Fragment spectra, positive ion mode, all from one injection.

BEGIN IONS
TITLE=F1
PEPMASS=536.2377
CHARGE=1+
70.066 55 C4H8N+
72.081 17 C4H10N+
84.045 11 C4H6NO+
84.081 11 C5H10N+
86.097 100 C5H12N+
88.039 11 C3H6NO2+
110.072 16 C5H8N3+
120.081 14 C8H10N+
129.103 13 C6H13N2O+
141.066 50 C6H9N2O2+
201.123 33 C9H17N2O3+
256.093 39 C10H14N3O5+
274.103 29 C10H16N3O6+
359.192 13
END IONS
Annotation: C21H38N5O9S+; most likely C21H37N5O9S as [M+H]+. No structure assigned. (p = 0.82). tR 2.4 min.
Candidates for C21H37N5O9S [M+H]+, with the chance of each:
CCC(C)C(NC(=O)C(CC(=O)O)NC(=O)C(NC(=O)CN)C(C)O)C(=O)NC(CCSC)C(=O)O (in silico): 0.16
not listed: 0.84

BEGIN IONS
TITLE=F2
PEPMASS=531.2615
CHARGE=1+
70.066 100 C4H8N+
72.081 37 C4H10N+
84.045 11 C4H6NO+
86.097 58 C5H12N+
102.055 8 C4H8NO2+
110.071 13 C5H8N3+
129.102 12 C6H13N2O+
141.102 39 C7H13N2O+
169.098 51 C8H13N2O2+
186.124 18 C8H16N3O2+
201.123 13 C9H17N2O3+
215.140 11 C10H19N2O3+
229.119 8 C10H17N2O4+
318.148 45
END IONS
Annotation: Ion formula probably C22H39N6O7S+. (p = 0.70). tR 2.4 min.
Candidates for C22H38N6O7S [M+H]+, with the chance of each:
CSCCC(NC(=O)C(C)NC(=O)C1CCCN1C(=O)C(NC(=O)C(N)CC(N)=O)C(C)C)C(=O)O (in silico): 0.17
not listed: 0.83

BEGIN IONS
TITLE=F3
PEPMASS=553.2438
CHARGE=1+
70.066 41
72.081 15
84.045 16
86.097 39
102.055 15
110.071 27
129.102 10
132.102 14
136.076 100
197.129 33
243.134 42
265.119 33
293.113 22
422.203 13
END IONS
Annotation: Small ions: 136.076 C8H10NO+, 132.102 C6H14NO2+, 129.102 C6H13N2O+, 110.071 C5H8N3+, 102.055 C4H8NO2+, 86.097 C5H12N+, 84.045 C4H6NO+, 72.081 C4H10N+, 70.066 C4H8N+. Formula candidates: C24H37N6O7S+ (score 0.13, explains 100%). tR 2.4 min.

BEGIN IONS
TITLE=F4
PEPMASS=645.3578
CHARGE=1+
70.066 19 C4H8N+
84.044 19 C4H6NO+
86.097 100 C5H12N+
87.056 11 C3H7N2O+
101.071 43 C4H9N2O+
141.102 12 C7H13N2O+
155.118 19 C8H15N2O+
168.077 17 C7H10N3O2+
186.088 24 C7H12N3O3+
200.140 79 C9H18N3O2+
228.135 24 C10H18N3O3+
299.172 20
327.167 11
413.215 21
END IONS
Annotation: Ion formula probably C27H49N8O10+. This ion alone may not settle the call. (p = 0.77). tR 2.4 min.

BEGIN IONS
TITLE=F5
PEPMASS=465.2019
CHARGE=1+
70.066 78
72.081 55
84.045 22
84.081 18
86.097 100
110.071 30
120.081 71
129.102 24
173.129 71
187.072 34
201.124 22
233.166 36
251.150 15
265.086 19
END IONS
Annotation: Formula candidates: C26H29N2O6+ (score 0.70, explains 92%); C18H33N4O8S+ (score 0.19, explains 100%). The first would be C26H28N2O6 as [M+H]+. Under C26H29N2O6+: main product ions: 265.086 C17H13O3+, 233.166 C14H21N2O+, 201.124 C9H17N2O3+, 187.072 C7H11N2O4+, 173.129 C8H17N2O2+, 129.102 C6H13N2O+, 120.081 C8H10N+, 86.097 C5H12N+, 84.081 C5H10N+, 84.045 C4H6NO+, 72.081 C4H10N+, 70.066 C4H8N+. tR 2.4 min.

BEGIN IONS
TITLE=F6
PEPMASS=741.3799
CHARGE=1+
70.066 100 C4H8N+
86.097 21 C5H12N+
116.071 15 C5H10NO2+
169.097 19 C8H13N2O2+
183.150 72 C10H19N2O+
195.077 19 C9H11N2O3+
196.061 16 C9H10NO4+
203.103 20 C8H15N2O4+
211.144 46 C11H19N2O2+
213.087 21 C9H13N2O4+
230.114 19 C9H16N3O4+
231.098 36 C9H15N2O5+
325.187 72
440.251 35
END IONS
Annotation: C32H53N8O12+; most likely C32H52N8O12 as [M+H]+. No structure assigned. (p = 0.70). tR 2.4 min.
Candidates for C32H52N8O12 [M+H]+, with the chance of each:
CC(C)CC(NC(=O)C1CCCN1C(=O)C(C)NC(=O)C(CCC(=O)O)NC(=O)C(N)C(C)O)C(=O)NC(CC(N)=O)C(=O)N1CCCC1C(=O)O (in silico): 0.12
not listed: 0.88

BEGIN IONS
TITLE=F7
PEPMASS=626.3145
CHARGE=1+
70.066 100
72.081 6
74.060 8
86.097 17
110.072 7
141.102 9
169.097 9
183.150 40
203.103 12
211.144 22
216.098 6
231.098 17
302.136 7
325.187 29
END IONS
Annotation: Small ions: 169.097 C8H13N2O2+, 141.102 C7H13N2O+, 86.097 C5H12N+, 74.060 C3H8NO+, 72.081 C4H10N+, 70.066 C4H8N+. tR 2.4 min.

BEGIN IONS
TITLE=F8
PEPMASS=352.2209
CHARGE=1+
70.066 36 C4H8N+
72.081 29 C4H10N+
84.045 12 C4H6NO+
84.081 17 C5H10N+
86.097 58 C5H12N+
110.071 27 C5H8N3+
120.012 12
120.081 26 C8H10N+
121.084 10
129.102 17 C6H13N2O+
136.076 43 C8H10NO+
140.068 19 C5H11NNaO2+
253.152 55 C11H22N2NaO3+ loss of C5H9NO
352.222 100 C16H31N3NaO4+ precursor
END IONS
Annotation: C16H31N3NaO4+; most likely C16H31N3O4 as [M+Na]+. No structure assigned. (p = 0.71). tR 2.4 min.
Candidates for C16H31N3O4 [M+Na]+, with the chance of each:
Val-Val-Ile, CCC(C)C(NC(=O)C(NC(=O)C(N)C(C)C)C(C)C)C(=O)O: 0.10
Val-Val-Leu, CC(C)CC(NC(=O)C(NC(=O)C(N)C(C)C)C(C)C)C(=O)O: 0.03
not listed: 0.87

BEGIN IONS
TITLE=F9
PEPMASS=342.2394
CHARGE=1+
70.066 32 C4H8N+
72.081 20 C4H10N+
84.045 5 C4H6NO+
84.081 10 C5H10N+
86.097 100 C5H12N+
87.100 4
110.071 9 C5H8N3+
116.071 52 C5H10NO2+
120.081 5 C8H10N+
129.103 12 C6H13N2O+
199.181 29 C11H23N2O+ loss of C6H9NO3
201.123 4
227.176 8 C12H23N2O2+ loss of C5H9NO2
229.155 4
END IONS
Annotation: Tentatively Ile-Ile-Pro, CCC(C)C(N)C(=O)NC(C(=O)N1CCCC1C(=O)O)C(C)CC or a related isomer (C17H31N3O4, [M+H]+). (p = 0.52). tR 2.5 min.
Candidates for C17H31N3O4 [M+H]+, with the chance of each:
Ile-Ile-Pro, CCC(C)C(N)C(=O)NC(C(=O)N1CCCC1C(=O)O)C(C)CC: 0.25
Ile-Leu-Pro, CCC(C)C(N)C(=O)NC(CC(C)C)C(=O)N1CCCC1C(=O)O: 0.08
Leu-Ile-Pro, CCC(C)C(NC(=O)C(N)CC(C)C)C(=O)N1CCCC1C(=O)O: 0.05
Leu-Leu-Pro, CC(C)CC(N)C(=O)NC(CC(C)C)C(=O)N1CCCC1C(=O)O: 0.05
not listed: 0.57

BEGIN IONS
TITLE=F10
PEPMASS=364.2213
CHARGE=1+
70.065 70 C4H8N+
72.081 38 C4H10N+
74.060 19 C3H8NO+
84.045 18 C4H6NO+
84.081 20 C5H10N+
86.097 97 C5H12N+
110.071 41 C5H8N3+
116.071 25 C5H10NO2+
120.081 19 C8H10N+
129.102 14 C6H13N2O+
138.053 36 C5H9NNaO2+
235.108 11
267.168 56 C12H24N2NaO3+ loss of C5H7NO
364.221 100 C17H31N3NaO4+ precursor
END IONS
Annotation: C17H31N3NaO4+; most likely C17H31N3O4 as [M+Na]+. No structure assigned. (p = 0.87). tR 2.5 min.

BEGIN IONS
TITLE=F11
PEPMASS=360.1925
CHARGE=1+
70.066 100 C4H8N+
72.081 11 C4H10N+
84.081 13 C5H10N+
86.097 44 C5H12N+
110.072 10 C5H8N3+
116.071 21 C5H10NO2+
120.081 20 C8H10N+
129.102 13 C6H13N2O+
143.118 11 C7H15N2O+
171.113 6 C8H15N2O2+ loss of C11H11NO2
189.123 6 C8H17N2O3+ loss of C11H9NO
217.134 45 C13H17N2O+ loss of C6H9NO3
245.129 18 C14H17N2O2+ loss of C5H9NO2
263.139 13 C14H19N2O3+ loss of C5H7NO
END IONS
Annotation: C19H26N3O4+; most likely C19H25N3O4 as [M+H]+. No structure assigned. (p = 0.88). tR 2.5 min.
Candidates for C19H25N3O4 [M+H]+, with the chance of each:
Pro-Phe-Pro, O=C(NC(Cc1ccccc1)C(=O)N1CCCC1C(=O)O)C1CCCN1: 0.49
Phe-Pro-Pro, NC(Cc1ccccc1)C(=O)N1CCCC1C(=O)N1CCCC1C(=O)O: 0.06
not listed: 0.45

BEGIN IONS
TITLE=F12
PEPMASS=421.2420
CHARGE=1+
70.066 32 C4H8N+
72.081 23 C4H10N+
84.045 9 C4H6NO+
84.081 11 C5H10N+
86.097 37 C5H12N+
102.055 5 C4H8NO2+
110.071 14 C5H8N3+
116.071 4 C5H10NO2+
120.081 11 C8H10N+
129.102 11 C6H13N2O+
164.068 5 C7H11NNaO2+
318.216 20 C16H29N3NaO2+ loss of C3H5NO3
364.222 6 C17H31N3NaO4+ loss of C2H3NO
421.243 100 C19H34N4NaO5+ precursor
END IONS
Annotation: Ion formula probably C19H34N4NaO5+. This scan alone may not settle the call. (p = 0.70). tR 2.5 min.

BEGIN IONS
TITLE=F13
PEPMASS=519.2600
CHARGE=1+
70.065 66 C4H8N+
72.081 75 C4H10N+
84.045 14 C4H6NO+
84.081 25 C5H10N+
86.097 100 C5H12N+
102.055 14 C4H8NO2+
110.072 21 C5H8N3+
129.103 29 C6H13N2O+
136.076 13 C8H10NO+
159.092 18 C10H11N2+
187.087 17 C11H11N2O+
201.124 15 C9H17N2O3+
255.150 20 C16H19N2O+
272.176 45 C16H22N3O+
END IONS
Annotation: Ion formula probably C21H39N6O7S+. This ion alone may not settle the call. (p = 0.51). tR 2.5 min.

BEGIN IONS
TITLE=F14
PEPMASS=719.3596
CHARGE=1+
70.066 46 C4H8N+
72.081 8 C4H10N+
86.097 100 C5H12N+
87.056 14 C3H7N2O+
88.039 9 C3H6NO2+
129.102 14 C6H13N2O+
155.045 28 C6H7N2O3+
172.072 80 C6H10N3O3+
187.144 20 C9H19N2O2+
201.123 25 C9H17N2O3+
215.140 29 C10H19N2O3+
270.071 16 C8H10N6O5+•
287.098 57
355.162 8
END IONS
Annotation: Ion formula probably C29H51N8O13+. (p = 0.69). tR 2.5 min.

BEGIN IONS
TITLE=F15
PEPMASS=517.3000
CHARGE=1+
70.066 48 C4H8N+
72.081 53 C4H10N+
84.045 9 C4H6NO+
84.081 9 C5H10N+
86.097 100 C5H12N+
110.071 12 C5H8N3+
120.081 12 C8H10N+
129.102 12 C6H13N2O+
143.118 11 C7H15N2O+
173.129 9 C8H17N2O2+
187.108 8 C8H15N2O3+
201.124 7 C9H17N2O3+
215.139 9 C10H19N2O3+
269.161 8
END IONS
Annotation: C22H41N6O8+; most likely C22H40N6O8 as [M+H]+. No structure assigned. This scan alone may not settle the call. (p = 0.71). tR 2.5 min.

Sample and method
Species: Mus musculus
Acquired on: Q Exactive
This injection: material: jejunum; extract: methanol-water (1:1); method: reverse phase C18, positive ESI, Q Exactive
Study: ABX 3D Mouse Plates 1-16
Tags: 3DMouse
Accession: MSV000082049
